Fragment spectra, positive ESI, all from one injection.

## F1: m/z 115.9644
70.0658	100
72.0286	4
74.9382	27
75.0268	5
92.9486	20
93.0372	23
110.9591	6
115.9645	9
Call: Reads as inorganic or metal-containing ion. (p = 0.80). Eluted at 574 s.

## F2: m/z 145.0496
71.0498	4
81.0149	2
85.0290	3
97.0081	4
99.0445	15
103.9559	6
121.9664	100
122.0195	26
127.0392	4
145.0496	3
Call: Composition C6H9O4+; not identified further. Much of the strong signal is not assigned to this ion. Eluted at 575 s.

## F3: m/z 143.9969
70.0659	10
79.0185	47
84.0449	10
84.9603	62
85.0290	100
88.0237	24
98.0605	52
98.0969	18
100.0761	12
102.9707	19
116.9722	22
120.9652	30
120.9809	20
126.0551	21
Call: Reads as inorganic or metal-containing ion. A better scan would help confirm this. (p = 0.78). Eluted at 575 s.

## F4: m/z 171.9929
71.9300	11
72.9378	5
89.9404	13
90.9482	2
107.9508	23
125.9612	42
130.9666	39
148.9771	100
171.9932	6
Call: Reads as inorganic or metal-containing ion. (p = 0.80). Eluted at 578 s.

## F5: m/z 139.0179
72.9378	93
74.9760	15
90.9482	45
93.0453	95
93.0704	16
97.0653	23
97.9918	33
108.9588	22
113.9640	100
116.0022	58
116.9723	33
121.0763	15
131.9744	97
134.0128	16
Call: Reads as inorganic or metal-containing ion. A better scan would help confirm this. (p = 0.78). Eluted at 579 s.

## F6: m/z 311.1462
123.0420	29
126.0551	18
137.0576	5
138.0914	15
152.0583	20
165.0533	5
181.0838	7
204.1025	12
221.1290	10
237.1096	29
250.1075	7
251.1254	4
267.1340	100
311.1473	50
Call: Ion formula probably C14H24NaO6+. A better scan would help confirm this. Much of the strong signal is not assigned to this ion. Eluted at 579 s.

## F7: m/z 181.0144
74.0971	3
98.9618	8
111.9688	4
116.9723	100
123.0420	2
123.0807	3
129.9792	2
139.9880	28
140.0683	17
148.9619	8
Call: Reads as inorganic or metal-containing ion. (p = 0.80). Eluted at 580 s.

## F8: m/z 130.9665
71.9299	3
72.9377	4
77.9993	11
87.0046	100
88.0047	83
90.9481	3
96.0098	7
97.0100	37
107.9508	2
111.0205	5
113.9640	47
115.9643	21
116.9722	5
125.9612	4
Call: Probably not a sample metabolite as such: iron adduct ion, FeC2H5NO2+. (p = 0.97). Eluted at 580 s.

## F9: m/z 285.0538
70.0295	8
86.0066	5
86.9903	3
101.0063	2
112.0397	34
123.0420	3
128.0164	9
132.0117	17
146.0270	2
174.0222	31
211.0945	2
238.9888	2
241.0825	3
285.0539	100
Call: Fragments with one fitting formula: 112.0397 C5H6NO2+, 70.0295 C3H4NO+. Eluted at 582 s.

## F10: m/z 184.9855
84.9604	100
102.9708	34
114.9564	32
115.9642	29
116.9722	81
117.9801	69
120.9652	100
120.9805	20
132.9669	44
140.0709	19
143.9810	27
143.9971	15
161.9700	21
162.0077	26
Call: Reads as inorganic or metal-containing ion. (p = 0.80). Eluted at 582 s.

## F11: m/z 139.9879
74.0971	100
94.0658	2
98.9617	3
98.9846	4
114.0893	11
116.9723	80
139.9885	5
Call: Reads as inorganic or metal-containing ion. A better scan would help confirm this. (p = 0.78). Eluted at 583 s.

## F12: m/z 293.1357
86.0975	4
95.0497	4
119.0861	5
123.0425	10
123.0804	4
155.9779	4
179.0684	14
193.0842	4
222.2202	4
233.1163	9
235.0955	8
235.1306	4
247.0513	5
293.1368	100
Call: Precursor loses C2H4O2 to 233.1163. Fragments with one fitting formula: 119.0861 C9H11+, 95.0497 C6H7O+. Eluted at 583 s.

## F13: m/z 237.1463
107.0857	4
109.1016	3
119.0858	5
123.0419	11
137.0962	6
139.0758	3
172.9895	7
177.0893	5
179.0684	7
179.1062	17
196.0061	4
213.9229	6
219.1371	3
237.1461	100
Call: Ion formula probably C12H22NaO3+. This ion alone may not settle the call. (p = 0.84). Eluted at 583 s.
Peak assignments: 237.1461 = C12H22NaO3+ (precursor); 219.1371 = C12H20NaO2+ (loss of H2O); 179.0684 = C8H12NaO3+ (loss of C4H10); 177.0893 = C9H14NaO2+ (loss of C3H8O); 139.0758 = C8H11O2+ (loss of C4H11NaO); 137.0962 = C9H13O+; 123.0419 = C5H8NaO2+; 119.0858 = C9H11+; 109.1016 = C8H13+; 107.0857 = C8H11+

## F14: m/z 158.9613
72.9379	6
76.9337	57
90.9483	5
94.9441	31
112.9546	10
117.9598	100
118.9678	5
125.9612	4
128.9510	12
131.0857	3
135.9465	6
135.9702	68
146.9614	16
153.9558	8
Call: Reads as inorganic or metal-containing ion. (p = 0.80). Eluted at 584 s.

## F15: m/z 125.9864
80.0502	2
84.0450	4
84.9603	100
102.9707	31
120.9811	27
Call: Probably not a sample metabolite as such: calcium adduct ion, CaC3H4NO2+. (p = 0.65). Eluted at 586 s.

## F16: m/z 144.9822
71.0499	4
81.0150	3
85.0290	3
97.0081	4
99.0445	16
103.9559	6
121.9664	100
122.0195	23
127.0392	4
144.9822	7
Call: Reads as inorganic or metal-containing ion. (p = 0.80). Eluted at 586 s.

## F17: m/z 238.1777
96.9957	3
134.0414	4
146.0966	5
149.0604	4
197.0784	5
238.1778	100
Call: Ion formula probably C12H25NNaO2+. This ion alone may not settle the call. Eluted at 586 s.

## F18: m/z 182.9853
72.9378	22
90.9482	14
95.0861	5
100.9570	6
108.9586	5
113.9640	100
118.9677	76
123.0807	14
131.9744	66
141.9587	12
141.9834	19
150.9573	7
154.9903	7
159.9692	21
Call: Reads as inorganic or metal-containing ion. (p = 0.80). Eluted at 587 s.

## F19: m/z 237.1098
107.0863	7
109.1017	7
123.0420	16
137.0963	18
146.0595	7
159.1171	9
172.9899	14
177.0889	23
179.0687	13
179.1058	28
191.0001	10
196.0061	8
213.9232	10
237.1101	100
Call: Ion C11H18NaO4+, likely [M+Na]+ of C11H18O4; structure open. (p = 0.76). Eluted at 588 s.
Peak assignments: 237.1101 = C11H18NaO4+ (precursor); 179.1058 = C9H16NaO2+ (loss of C2H2O2); 179.0687 = C8H12NaO3+ (loss of C3H6O); 177.0889 = C9H14NaO2+ (loss of C2H4O2); 137.0963 = C9H13O+; 123.0420 = C5H8NaO2+; 109.1017 = C8H13+; 107.0863 = C8H11+

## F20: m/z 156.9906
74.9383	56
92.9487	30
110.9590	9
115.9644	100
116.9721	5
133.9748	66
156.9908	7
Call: Reads as inorganic or metal-containing ion. (p = 0.80). Eluted at 590 s.

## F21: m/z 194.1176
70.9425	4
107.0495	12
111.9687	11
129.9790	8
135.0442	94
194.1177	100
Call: [M]+ of C11H16NO2; a weak lead is (4-carboxyphenyl)methyl-trimethylazanium, C[N+](C)(C)Cc1ccc(C(=O)O)cc1 or something close to it. (p = 0.52). Eluted at 591 s.
Peak assignments: 194.1177 = C11H16NO2+ (precursor); 135.0442 = C8H7O2+ (loss of C3H9N); 107.0495 = C7H7O+ (loss of C4H9NO)
Candidates for C11H16NO2 [M]+, with the chance of each: 0.49 (4-carboxyphenyl)methyl-trimethylazanium, C[N+](C)(C)Cc1ccc(C(=O)O)cc1; 0.06 (3-carboxyphenyl)methyl-trimethylazanium, C[N+](C)(C)Cc1cccc(C(=O)O)c1; 0.45 something else

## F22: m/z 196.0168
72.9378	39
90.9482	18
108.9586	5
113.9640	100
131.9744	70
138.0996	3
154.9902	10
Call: Reads as inorganic or metal-containing ion. (p = 0.80). Eluted at 591 s.

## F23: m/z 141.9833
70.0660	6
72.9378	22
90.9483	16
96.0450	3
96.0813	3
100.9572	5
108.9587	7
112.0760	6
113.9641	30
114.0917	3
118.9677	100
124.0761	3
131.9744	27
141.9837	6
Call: Probably not a sample metabolite as such: chromium adduct ion, CrC2H6N2O2+. (p = 0.60). Eluted at 592 s.

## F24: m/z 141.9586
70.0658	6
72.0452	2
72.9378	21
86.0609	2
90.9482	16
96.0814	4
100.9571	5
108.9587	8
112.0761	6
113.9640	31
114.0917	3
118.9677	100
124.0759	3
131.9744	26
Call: Probably not a sample metabolite as such: chromium adduct ion, CrC2H4NO3+. (p = 0.67). Eluted at 592 s.

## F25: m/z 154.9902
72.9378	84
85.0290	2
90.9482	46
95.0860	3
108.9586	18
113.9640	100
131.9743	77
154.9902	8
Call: Reads as inorganic or metal-containing ion. (p = 0.80). Eluted at 593 s.

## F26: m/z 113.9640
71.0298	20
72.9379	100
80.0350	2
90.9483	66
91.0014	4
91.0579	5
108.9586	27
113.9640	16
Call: Probably not a sample metabolite as such: iron adduct ion, FeC2H4NO+. (p = 0.97). Eluted at 594 s.

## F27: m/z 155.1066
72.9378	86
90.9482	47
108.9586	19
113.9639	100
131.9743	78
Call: Composition C9H15O2+; not identified further. A better scan would help confirm this. Much of the strong signal is not assigned to this ion. Eluted at 595 s.

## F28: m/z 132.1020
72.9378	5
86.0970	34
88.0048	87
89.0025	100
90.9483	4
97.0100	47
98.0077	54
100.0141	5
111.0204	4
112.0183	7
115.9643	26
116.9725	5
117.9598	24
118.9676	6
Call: Ion C6H14NO2+, likely [M+H]+ of C6H13NO2; structure open. Much of the strong signal is not assigned to this ion. Eluted at 596 s.

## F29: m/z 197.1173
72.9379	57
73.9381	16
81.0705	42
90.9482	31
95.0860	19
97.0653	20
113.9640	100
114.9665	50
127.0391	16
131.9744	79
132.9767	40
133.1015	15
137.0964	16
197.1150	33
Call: Ion formula probably C11H17O3+. A better scan would help confirm this. Much of the strong signal is not assigned to this ion. Eluted at 597 s.

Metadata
Mass spectrometer: Q Exactive
Run type: blank
Study: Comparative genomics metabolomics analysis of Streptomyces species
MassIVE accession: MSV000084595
